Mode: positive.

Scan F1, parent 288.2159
116.0756 / 7
158.1167 / 9 [C8H16NO2+]
288.2166 / 100 [C15H30NO4+ precursor]
-> Ion formula C15H30NO4+; adduct and structure open. This scan alone may not settle the call. Estimated probability 0.93. Eluted at 212 s.

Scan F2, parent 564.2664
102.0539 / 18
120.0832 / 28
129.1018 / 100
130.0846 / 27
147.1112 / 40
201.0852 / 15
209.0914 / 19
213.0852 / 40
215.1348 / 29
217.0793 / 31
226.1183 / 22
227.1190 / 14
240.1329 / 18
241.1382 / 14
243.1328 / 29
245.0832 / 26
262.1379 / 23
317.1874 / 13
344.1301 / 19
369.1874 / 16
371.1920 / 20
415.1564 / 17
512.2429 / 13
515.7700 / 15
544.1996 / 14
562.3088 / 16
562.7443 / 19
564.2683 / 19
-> Unknown. Eluted at 225 s.

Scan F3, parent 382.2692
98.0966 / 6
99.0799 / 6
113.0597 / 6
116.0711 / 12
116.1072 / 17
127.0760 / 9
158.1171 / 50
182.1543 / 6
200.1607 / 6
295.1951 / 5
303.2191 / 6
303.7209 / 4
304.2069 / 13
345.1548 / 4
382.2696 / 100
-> Ranked ion formulas (unconfirmed): C20H36N3O4+ 0.28. Eluted at 265 s.

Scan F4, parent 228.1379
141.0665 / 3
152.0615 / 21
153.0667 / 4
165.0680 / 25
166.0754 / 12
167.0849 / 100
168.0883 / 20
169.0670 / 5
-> Ranked ion formulas (unconfirmed): C15H18NO+ 0.88. Top candidate: [M+H]+ of C15H17NO. Eluted at 271 s.

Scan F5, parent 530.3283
95.0854 / 5 [C7H11+]
135.1159 / 8 [C10H15+]
136.1220 / 6
146.9851 / 5
155.0111 / 10
176.9937 / 4 [C5H6O5P+]
195.0038 / 10 [C5H8O6P+]
247.0558 / 4
265.2459 / 5
269.0399 / 5
339.2890 / 100 [C21H39O3+]
340.2911 / 25
341.2935 / 7
389.3111 / 4
471.2839 / 15 [C25H44O6P+ (loss of C2H5NO)]
472.2711 / 5
475.2787 / 12 [C24H44O7P+ (loss of C3H5N)]
476.2851 / 8
493.2928 / 20
494.3015 / 4 [C27H45NO5P+ (loss of 2 H2O)]
-> A weak lead: LPE 22:4, C27H48NO7P, [M+H]+. Estimated probability 0.54. Eluted at 480 s.

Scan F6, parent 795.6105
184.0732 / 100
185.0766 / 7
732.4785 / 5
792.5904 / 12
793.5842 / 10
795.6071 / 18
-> Probably PC O-38:5, C46H84NO7P, as [M+H]+. What was isolated is the M+1 isotope of that ion. Estimated probability 0.75. Eluted at 577 s.

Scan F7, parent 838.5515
125.0015 / 15
146.9813 / 7
184.0729 / 100
185.0728 / 8
586.4840 / 6 [C37H64NO4+]
652.6033 / 6 [C44H78NO2+]
653.5364 / 5
654.5497 / 5
654.6091 / 11
657.5104 / 6
768.5428 / 8
769.5517 / 6
834.5999 / 14
835.6022 / 22
835.6727 / 11
836.6224 / 22
838.5608 / 7 [C46H81NO10P+ precursor]
-> Ion formula probably C46H81NO10P+. Class: Glycerophospholipids. Estimated probability 0.80. Eluted at 617 s.

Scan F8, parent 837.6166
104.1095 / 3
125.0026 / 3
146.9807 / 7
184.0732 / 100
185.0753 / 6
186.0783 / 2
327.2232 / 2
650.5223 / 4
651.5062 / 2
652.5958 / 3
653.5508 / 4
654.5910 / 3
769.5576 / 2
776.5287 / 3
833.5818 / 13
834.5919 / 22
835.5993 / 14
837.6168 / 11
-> Ion formula probably C47H86N2O8P+. This ion alone may not settle the call. Estimated probability 0.58. Eluted at 628 s.

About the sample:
Source: Homo sapiens
Mass spectrometer: maXis
Material: lung tissue
Extract: ethyl acetate:methanol:water 2:2:1
Clinical group: cystic fibrosis
Dataset: Cystic Fibrosis Human lung tissue
Accession: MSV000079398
